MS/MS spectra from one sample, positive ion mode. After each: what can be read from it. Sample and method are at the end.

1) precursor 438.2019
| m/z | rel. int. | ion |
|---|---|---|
| 438.2018 | 15 | C24H28N3O5+ (precursor) |
| 353.2288 | 12 |  |
| 325.1176 | 6 |  |
| 267.1499 | 14 | C17H19N2O+ loss of C7H9NO4 |
| 226.0872 | 28 | C14H12NO2+ |
| 223.7635 | 4 |  |
| 221.9846 | 5 |  |
| 216.1031 | 36 | C13H14NO2+ |
| 215.1178 | 11 |  |
| 203.1444 | 4 | C14H19O+ |
| 198.0918 | 100 | C13H12NO+ |
| 192.1025 | 5 | C11H14NO2+ |
| 174.0917 | 10 | C11H12NO+ |
| 136.0760 | 18 | C8H10NO+ |
| 108.0448 | 11 | C6H6NO+ |
| 70.9478 | 5 |  |
Interpretation: Best ion formula, uncertain: C24H28N3O5+. Eluted at 11.5 min.

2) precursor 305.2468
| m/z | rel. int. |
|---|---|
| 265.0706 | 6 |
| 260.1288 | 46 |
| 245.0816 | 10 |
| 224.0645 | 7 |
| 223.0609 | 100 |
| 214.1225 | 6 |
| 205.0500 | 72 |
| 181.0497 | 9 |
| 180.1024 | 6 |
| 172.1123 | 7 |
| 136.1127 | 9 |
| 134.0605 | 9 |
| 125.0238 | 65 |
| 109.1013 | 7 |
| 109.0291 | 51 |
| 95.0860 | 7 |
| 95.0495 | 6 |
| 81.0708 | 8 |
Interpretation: Small ions: 109.1013 C8H13+, 109.0291 C6H5O2+, 95.0860 C7H11+, 95.0495 C6H7O+, 81.0708 C6H9+. No formula scored well. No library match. Eluted at 11.6 min.

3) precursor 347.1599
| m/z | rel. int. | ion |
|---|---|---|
| 329.1515 | 24 | C18H21N2O4+ loss of H2O |
| 287.1405 | 13 | C16H19N2O3+ loss of C2H4O2 |
| 277.2179 | 19 |  |
| 259.1445 | 13 | C15H19N2O2+ loss of C3H4O3 |
| 248.1262 | 59 |  |
| 234.1110 | 100 |  |
| 230.1179 | 16 | C14H16NO2+ loss of C4H7NO3 |
| 221.1373 | 11 |  |
| 217.1348 | 21 | C13H17N2O+ loss of C5H6O4 |
| 195.1391 | 21 | C12H19O2+ loss of C6H4N2O3 |
| 180.1389 | 14 | C11H18NO+ loss of C7H5NO4 |
| 179.1187 | 32 | C10H15N2O+ loss of C8H8O4 |
| 173.1179 | 21 | C9H17O3+ loss of C9H6N2O2 |
| 166.1236 | 23 | C10H16NO+ loss of C8H7NO4 |
| 155.1077 | 19 | C9H15O2+ loss of C9H8N2O3 |
| 135.0922 | 23 | C8H11N2+ |
| 81.0706 | 16 | C6H9+ |
| 67.0551 | 13 | C5H7+ |
Interpretation: Best ion formula, uncertain: C18H23N2O5+. This ion alone may not settle the call. Eluted at 11.5 min.

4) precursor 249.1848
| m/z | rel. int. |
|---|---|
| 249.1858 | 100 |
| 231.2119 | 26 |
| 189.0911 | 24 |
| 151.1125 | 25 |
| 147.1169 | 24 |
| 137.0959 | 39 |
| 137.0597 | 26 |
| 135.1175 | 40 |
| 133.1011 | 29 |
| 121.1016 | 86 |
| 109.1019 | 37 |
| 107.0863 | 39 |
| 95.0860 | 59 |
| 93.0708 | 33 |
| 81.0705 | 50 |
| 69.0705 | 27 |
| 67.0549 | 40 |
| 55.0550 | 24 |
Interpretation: Small ions: 151.1125 C10H15O+, 135.1175 C10H15+, 121.1016 C9H13+, 109.1019 C8H13+, 107.0863 C8H11+, 95.0860 C7H11+, 93.0708 C7H9+, 81.0705 C6H9+, 69.0705 C5H9+, 67.0549 C5H7+, 55.0550 C4H7+. No formula scored well. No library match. Eluted at 11.6 min.

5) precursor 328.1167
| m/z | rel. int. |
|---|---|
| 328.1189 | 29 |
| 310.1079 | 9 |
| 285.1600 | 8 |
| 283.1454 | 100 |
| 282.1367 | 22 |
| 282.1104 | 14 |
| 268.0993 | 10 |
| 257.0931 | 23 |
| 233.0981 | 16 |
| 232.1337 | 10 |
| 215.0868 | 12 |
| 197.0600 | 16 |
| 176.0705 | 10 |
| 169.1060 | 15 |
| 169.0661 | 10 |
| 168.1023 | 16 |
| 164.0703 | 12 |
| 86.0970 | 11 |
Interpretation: Best ion formula, uncertain: C16H19NNaO5+. This ion alone may not settle the call. Some main peaks are unassigned, so the spectrum may be mixed. Eluted at 11.6 min.

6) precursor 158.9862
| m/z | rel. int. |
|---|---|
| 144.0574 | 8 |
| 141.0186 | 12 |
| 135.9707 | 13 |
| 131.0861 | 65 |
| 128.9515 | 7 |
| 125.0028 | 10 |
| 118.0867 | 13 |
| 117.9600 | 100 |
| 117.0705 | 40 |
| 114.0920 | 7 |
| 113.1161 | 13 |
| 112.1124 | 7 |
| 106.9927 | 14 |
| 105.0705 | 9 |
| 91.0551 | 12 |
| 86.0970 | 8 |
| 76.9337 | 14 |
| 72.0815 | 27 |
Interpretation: No formula scored well. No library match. Eluted at 11.5 min.

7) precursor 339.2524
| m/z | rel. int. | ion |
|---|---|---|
| 339.2530 | 16 | C20H35O4+ (precursor) |
| 294.1137 | 11 |  |
| 222.1317 | 12 |  |
| 208.0977 | 23 |  |
| 180.1387 | 100 |  |
| 180.1028 | 21 |  |
| 165.0914 | 15 | C10H13O2+ loss of C10H22O2 |
| 135.1168 | 10 | C10H15+ |
| 125.0234 | 12 | C6H5O3+ |
| 121.1012 | 16 | C9H13+ |
| 109.1016 | 19 | C8H13+ |
| 109.0650 | 11 | C7H9O+ |
| 97.1014 | 11 | C7H13+ |
| 95.0859 | 17 | C7H11+ |
| 95.0494 | 22 | C6H7O+ |
| 83.0860 | 15 | C6H11+ |
| 81.0704 | 16 | C6H9+ |
| 69.0706 | 19 | C5H9+ |
Interpretation: Best ion formula, uncertain: C20H35O4+. This ion alone may not settle the call. Eluted at 11.6 min.

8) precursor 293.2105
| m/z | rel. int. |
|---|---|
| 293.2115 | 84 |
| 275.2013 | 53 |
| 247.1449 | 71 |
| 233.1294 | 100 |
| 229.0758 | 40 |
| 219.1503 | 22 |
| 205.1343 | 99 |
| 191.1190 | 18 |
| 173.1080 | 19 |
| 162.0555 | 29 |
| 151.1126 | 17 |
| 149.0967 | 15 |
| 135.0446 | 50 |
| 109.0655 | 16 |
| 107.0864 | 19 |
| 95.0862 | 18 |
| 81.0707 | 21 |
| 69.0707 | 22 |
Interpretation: Best ion formula, uncertain: C18H29O3+. This scan alone may not settle the call. Eluted at 11.6 min.

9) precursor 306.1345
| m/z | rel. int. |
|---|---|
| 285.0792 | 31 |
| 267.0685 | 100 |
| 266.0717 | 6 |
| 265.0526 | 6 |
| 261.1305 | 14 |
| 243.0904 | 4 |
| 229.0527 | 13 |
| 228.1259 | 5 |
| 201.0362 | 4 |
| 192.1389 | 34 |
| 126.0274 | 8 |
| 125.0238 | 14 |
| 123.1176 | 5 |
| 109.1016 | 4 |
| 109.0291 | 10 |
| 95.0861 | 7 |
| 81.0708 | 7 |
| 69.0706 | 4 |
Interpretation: Best ion formula, uncertain: C16H20NO5+. This scan alone may not settle the call. Some main peaks are unassigned, so the spectrum may be mixed. Eluted at 11.5 min.

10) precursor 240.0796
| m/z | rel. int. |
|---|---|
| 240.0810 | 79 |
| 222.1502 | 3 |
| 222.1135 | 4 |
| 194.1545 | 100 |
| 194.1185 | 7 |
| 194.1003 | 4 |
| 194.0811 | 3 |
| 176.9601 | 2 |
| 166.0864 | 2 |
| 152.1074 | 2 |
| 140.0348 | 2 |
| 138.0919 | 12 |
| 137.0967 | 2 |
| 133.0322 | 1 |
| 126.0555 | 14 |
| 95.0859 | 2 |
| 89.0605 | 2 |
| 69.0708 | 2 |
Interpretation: Small ions: 138.0919 C8H12NO+, 126.0555 C6H8NO2+. No formula scored well. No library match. Eluted at 11.6 min.

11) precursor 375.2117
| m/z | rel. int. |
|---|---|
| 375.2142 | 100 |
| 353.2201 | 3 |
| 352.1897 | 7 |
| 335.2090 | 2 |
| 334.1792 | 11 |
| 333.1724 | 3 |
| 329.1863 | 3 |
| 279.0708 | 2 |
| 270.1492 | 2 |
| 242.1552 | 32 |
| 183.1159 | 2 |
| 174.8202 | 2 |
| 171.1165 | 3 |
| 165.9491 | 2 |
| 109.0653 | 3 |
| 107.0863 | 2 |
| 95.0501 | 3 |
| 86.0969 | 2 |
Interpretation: Small ions: 109.0653 C7H9O+, 107.0863 C8H11+, 95.0501 C6H7O+, 86.0969 C5H12N+. No formula scored well. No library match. Eluted at 11.5 min.

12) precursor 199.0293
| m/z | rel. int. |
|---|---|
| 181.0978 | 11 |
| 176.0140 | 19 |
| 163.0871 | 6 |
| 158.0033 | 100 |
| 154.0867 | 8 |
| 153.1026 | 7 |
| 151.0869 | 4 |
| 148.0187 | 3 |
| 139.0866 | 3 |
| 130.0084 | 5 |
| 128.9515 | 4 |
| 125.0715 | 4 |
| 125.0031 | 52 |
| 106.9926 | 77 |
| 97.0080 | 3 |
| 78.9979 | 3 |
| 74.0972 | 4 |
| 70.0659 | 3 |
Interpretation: No formula scored well. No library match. Eluted at 11.6 min.

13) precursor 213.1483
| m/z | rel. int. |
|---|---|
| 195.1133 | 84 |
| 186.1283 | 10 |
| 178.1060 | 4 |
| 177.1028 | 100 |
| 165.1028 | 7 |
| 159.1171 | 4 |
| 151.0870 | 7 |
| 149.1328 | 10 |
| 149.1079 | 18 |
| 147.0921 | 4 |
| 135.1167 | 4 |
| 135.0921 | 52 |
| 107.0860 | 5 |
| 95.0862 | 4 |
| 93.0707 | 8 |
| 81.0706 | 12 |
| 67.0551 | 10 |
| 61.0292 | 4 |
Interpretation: Likely formula C12H20O3 ([M+H]+, ion C12H21O3+). Some main peaks are unassigned, so the spectrum may be mixed. Eluted at 11.5 min.

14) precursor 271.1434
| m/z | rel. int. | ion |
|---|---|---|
| 271.1445 | 100 | C16H19N2O2+ (precursor) |
| 243.1497 | 40 | C15H19N2O+ loss of CO |
| 229.1340 | 12 | C14H17N2O+ loss of C2H2O |
| 226.1237 | 6 | C15H16NO+ loss of CH3NO |
| 225.1116 | 11 |  |
| 216.1025 | 10 | C13H14NO2+ loss of C3H5N |
| 211.1091 | 10 |  |
| 211.0776 | 7 |  |
| 193.0974 | 22 | C10H13N2O2+ loss of C6H6 |
| 188.1071 | 12 | C12H14NO+ loss of C4H5NO |
| 183.0809 | 7 | C13H11O+ loss of C3H8N2O |
| 151.0874 | 24 | C8H11N2O+ loss of C8H8O |
| 121.0850 | 20 |  |
| 120.0813 | 17 | C8H10N+ loss of C8H9NO2 |
| 109.1017 | 9 | C8H13+ loss of C8H6N2O2 |
| 106.0374 | 72 |  |
| 105.0341 | 88 | C7H5O+ loss of C9H14N2O |
| 69.0709 | 6 | C5H9+ |
Interpretation: Best ion formula, uncertain: C16H19N2O2+. Eluted at 11.6 min.

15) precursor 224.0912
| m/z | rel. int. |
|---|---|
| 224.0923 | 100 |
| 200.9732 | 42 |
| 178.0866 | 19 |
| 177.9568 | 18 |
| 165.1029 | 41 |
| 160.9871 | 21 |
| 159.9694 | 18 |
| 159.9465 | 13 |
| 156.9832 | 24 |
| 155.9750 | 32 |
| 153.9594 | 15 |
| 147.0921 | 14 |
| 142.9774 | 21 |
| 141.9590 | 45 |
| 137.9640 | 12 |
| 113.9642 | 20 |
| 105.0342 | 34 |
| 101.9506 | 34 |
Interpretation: Losses from the precursor: CH2O2 to 178.0866. Small ions: 147.0921 C9H11N2+. No formula scored well. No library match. Eluted at 11.6 min.

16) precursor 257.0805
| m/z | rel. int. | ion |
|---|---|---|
| 240.0655 | 21 |  |
| 239.1800 | 5 |  |
| 239.0282 | 7 |  |
| 229.1336 | 16 |  |
| 229.0855 | 5 |  |
| 229.0635 | 5 |  |
| 211.1524 | 5 |  |
| 211.0754 | 35 | C14H11O2+ loss of CH2O2 |
| 197.0605 | 100 | C13H9O2+ loss of C2H4O2 |
| 183.0810 | 13 | C13H11O+ loss of C2H2O3 |
| 159.0805 | 20 | C11H11O+ loss of C4H2O3 |
| 155.0870 | 5 | C12H11+ loss of C3H2O4 |
| 154.1595 | 14 |  |
| 145.1018 | 8 |  |
| 131.0862 | 11 |  |
| 107.0494 | 5 | C7H7O+ loss of C8H6O3 |
| 81.0341 | 12 | C5H5O+ loss of C10H8O3 |
| 71.0863 | 6 |  |
Interpretation: Best ion formula, uncertain: C15H13O4+. Eluted at 11.6 min.

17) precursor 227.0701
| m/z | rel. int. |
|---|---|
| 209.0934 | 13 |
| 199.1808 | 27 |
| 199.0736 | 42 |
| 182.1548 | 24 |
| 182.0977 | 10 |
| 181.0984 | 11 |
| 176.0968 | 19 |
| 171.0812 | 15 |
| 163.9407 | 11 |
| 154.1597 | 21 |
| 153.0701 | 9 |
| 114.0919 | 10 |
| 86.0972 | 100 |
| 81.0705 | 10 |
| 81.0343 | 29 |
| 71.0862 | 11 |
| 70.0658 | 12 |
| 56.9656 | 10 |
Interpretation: Small ions: 86.0972 C5H12N+, 81.0705 C6H9+, 81.0343 C5H5O+, 71.0862 C5H11+, 70.0658 C4H8N+. Commonly read as 86.0972 (leucine or isoleucine immonium), though other structures fit. No formula scored well. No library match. Eluted at 11.6 min.

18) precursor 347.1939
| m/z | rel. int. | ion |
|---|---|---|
| 347.1948 | 100 | C17H28N2NaO4+ (precursor) |
| 277.2161 | 15 |  |
| 248.1257 | 18 |  |
| 234.1105 | 37 | C11H17NNaO3+ loss of C6H11NO |
| 217.1353 | 7 | C13H17N2O+ loss of C4H11NaO3 |
| 195.1388 | 21 | C12H19O2+ loss of C5H9N2NaO2 |
| 189.1127 | 9 | C9H17O4+ loss of C8H11N2Na |
| 179.1190 | 9 | C10H15N2O+ loss of C7H13NaO3 |
| 173.1177 | 33 | C9H17O3+ loss of C8H11N2NaO |
| 155.1074 | 32 | C9H15O2+ loss of C8H13N2NaO2 |
| 149.1331 | 20 | C11H17+ loss of C6H11N2NaO4 |
| 135.0926 | 8 | C8H11N2+ |
| 133.1022 | 7 | C10H13+ |
| 125.0969 | 11 | C8H13O+ |
| 109.1019 | 14 | C8H13+ |
| 99.0812 | 9 | C6H11O+ |
| 81.0706 | 11 | C6H9+ |
| 67.0551 | 9 | C5H7+ |
Interpretation: Best ion formula, uncertain: C17H28N2NaO4+. Eluted at 11.5 min.

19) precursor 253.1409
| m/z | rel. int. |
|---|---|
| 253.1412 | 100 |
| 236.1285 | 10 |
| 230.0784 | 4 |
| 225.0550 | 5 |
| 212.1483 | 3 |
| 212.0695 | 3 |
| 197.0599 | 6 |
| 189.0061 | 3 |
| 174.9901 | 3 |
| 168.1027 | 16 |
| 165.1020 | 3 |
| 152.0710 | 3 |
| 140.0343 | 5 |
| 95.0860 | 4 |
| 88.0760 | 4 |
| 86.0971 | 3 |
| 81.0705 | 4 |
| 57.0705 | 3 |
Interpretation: Small ions: 95.0860 C7H11+, 88.0760 C4H10NO+, 86.0971 C5H12N+, 81.0705 C6H9+, 57.0705 C4H9+. Commonly read as 86.0971 (leucine or isoleucine immonium), though other structures fit. No formula scored well. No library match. Eluted at 11.5 min.

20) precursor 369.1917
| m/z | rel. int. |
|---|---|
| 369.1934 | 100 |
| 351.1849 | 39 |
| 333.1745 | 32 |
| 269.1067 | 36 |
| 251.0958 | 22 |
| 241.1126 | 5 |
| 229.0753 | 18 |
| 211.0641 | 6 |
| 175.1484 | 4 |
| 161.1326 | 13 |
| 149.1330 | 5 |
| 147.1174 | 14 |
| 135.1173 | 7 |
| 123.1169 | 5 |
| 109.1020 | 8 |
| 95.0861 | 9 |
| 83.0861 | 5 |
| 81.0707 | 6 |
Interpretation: Small ions: 149.1330 C11H17+, 147.1174 C11H15+, 135.1173 C10H15+, 123.1169 C9H15+, 109.1020 C8H13+, 95.0861 C7H11+, 83.0861 C6H11+, 81.0707 C6H9+. No formula scored well. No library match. Eluted at 11.5 min.

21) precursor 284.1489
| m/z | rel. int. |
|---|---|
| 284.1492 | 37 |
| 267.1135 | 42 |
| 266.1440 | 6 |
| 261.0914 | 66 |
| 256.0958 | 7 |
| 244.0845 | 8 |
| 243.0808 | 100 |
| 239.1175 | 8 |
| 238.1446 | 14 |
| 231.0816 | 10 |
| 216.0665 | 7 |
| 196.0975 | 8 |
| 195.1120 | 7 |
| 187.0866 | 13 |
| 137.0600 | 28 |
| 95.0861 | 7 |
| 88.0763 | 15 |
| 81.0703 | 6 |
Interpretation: Losses from the precursor: CH2O2 to 238.1446. Small ions: 95.0861 C7H11+, 88.0763 C4H10NO+, 81.0703 C6H9+. No formula scored well. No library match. Eluted at 11.6 min.

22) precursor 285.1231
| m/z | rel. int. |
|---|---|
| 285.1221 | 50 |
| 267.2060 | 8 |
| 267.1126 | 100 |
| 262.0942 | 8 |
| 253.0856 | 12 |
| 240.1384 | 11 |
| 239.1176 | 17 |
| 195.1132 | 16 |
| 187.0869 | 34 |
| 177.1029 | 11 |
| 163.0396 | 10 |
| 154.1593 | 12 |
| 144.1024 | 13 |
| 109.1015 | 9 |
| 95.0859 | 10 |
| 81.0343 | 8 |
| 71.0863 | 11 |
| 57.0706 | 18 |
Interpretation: Best ion formula, uncertain: C16H17N2O3+. Eluted at 11.6 min.

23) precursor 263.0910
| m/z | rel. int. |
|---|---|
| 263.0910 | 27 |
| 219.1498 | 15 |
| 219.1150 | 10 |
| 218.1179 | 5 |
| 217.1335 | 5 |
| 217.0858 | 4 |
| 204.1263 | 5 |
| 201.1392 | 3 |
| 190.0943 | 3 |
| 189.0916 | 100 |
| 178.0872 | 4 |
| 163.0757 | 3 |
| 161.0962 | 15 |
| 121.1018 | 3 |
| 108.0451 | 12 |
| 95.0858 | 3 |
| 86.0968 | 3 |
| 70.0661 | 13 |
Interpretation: Losses from the precursor: C2H2O3 to 189.0916. Small ions: 108.0451 C6H6NO+. No formula scored well. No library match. Eluted at 11.5 min.

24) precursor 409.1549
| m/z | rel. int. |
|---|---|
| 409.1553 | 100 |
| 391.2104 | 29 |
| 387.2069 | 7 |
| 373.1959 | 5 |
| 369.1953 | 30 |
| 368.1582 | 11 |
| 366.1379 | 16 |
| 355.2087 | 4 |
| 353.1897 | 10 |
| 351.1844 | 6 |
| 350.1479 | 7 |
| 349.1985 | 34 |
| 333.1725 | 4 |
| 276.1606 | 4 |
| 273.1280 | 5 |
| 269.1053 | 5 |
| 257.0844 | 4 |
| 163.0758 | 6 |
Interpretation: No formula scored well. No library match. Eluted at 11.5 min.

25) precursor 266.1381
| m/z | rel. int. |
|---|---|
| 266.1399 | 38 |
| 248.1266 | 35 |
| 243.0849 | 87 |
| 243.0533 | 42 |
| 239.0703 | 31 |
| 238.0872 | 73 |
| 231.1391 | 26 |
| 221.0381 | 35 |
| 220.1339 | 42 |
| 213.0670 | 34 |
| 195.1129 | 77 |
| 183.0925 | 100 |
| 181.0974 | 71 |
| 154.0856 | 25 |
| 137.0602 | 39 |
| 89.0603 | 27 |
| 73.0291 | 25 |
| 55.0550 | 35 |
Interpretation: Losses from the precursor: CH2O2 to 220.1339. Small ions: 89.0603 C4H9O2+, 73.0291 C3H5O2+, 55.0550 C4H7+. Commonly read as 89.0603 (polyethylene glycol unit), though other structures fit. No formula scored well. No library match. Eluted at 11.6 min.

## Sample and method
Source given for the study: cereal vinegar sediment (food)
Mass spectrometer: Q Exactive HF-X
Material: cereal vinegar sediment
Extract: 80% methanol
Method: positive mode, HSS T3, Q Exactive HF-X
Data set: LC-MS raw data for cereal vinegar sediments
